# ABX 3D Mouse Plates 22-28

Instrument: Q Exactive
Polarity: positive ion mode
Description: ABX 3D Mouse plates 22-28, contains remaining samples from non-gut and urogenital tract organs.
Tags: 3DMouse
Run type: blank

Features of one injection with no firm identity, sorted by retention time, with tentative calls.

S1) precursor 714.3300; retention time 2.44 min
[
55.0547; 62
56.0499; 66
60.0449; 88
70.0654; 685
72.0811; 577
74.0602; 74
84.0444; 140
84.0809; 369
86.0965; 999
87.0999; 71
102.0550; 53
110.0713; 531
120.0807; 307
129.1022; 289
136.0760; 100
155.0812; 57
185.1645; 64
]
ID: No formula scored well. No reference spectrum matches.

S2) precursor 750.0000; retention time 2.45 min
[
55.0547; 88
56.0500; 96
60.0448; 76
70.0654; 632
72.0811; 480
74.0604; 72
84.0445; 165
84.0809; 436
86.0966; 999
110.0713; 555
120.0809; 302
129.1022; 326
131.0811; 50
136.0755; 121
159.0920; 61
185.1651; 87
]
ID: No formula scored well. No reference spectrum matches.

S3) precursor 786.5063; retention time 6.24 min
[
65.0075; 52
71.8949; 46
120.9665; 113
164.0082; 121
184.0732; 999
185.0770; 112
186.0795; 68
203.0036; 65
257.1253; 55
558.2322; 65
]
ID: Best ion formula, uncertain: C43H74NNaO8P+. Class: Glycerophospholipids.
Fragment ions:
164.0082 C2H8NNaO4P+

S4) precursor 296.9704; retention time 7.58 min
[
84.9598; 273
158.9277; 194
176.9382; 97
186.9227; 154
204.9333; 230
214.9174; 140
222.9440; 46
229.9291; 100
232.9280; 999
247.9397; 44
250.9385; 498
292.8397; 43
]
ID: Likely inorganic or metal-containing ion.

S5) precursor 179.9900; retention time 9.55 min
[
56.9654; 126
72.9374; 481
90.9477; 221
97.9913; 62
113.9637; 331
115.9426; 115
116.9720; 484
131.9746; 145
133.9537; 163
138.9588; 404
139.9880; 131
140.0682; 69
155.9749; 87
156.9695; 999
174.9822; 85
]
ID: Likely inorganic or metal-containing ion.

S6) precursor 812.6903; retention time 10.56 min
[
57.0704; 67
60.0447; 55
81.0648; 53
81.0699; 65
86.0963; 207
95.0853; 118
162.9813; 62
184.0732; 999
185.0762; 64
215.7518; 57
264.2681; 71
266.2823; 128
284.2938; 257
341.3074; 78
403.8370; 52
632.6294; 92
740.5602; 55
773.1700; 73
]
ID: No formula scored well. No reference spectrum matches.

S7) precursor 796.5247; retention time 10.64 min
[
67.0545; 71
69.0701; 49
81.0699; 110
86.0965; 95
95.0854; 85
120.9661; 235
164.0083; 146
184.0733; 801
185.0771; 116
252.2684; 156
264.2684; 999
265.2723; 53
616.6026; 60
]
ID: No formula scored well. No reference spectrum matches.

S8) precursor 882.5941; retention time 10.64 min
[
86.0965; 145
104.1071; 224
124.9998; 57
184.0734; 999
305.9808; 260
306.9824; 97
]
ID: No formula scored well. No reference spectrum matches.

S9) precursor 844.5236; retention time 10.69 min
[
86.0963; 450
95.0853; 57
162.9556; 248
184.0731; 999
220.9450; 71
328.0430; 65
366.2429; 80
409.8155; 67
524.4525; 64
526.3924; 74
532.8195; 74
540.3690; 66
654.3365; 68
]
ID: No formula scored well. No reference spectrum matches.

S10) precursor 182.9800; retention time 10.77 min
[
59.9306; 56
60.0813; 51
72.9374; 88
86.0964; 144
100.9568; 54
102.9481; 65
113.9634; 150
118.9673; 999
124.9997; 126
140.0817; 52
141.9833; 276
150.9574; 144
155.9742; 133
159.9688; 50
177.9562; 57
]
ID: Likely inorganic or metal-containing ion.

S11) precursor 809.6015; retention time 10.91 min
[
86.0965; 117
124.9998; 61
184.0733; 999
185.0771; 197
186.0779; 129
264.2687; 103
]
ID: Tentatively the lipid PC 34:1;O2 (C42H82NO10P, [M+NH4]+).
Fragment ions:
86.0965 C5H12N+
124.9998 C2H6O4P+
184.0733 C5H15NO4P+
264.2687 C18H34N+

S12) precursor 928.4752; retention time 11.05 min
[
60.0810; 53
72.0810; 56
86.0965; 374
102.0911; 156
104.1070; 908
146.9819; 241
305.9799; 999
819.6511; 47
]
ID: No formula scored well. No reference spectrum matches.

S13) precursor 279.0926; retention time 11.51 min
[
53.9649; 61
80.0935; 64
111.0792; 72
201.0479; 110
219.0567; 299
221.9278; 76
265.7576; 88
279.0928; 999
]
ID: Best ion formula, uncertain: C18H16OP+.

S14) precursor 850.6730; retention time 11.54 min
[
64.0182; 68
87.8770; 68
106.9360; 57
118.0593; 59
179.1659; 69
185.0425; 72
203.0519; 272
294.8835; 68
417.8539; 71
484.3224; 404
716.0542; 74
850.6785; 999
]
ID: C48H93NNaO9+; most likely C48H93NO9 as [M+Na]+. No structure assigned.
Fragment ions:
64.0182 C4H2N+
185.0425 C6H10NaO5+
203.0519 C6H12NaO6+
484.3224 C24H47NNaO7+
850.6785 C48H93NNaO9+ precursor

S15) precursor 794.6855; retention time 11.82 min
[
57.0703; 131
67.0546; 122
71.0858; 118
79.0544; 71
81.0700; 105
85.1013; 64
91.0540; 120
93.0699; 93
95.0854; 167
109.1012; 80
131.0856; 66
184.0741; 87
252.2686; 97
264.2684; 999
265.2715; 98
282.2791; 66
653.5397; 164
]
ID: No formula scored well. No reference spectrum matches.
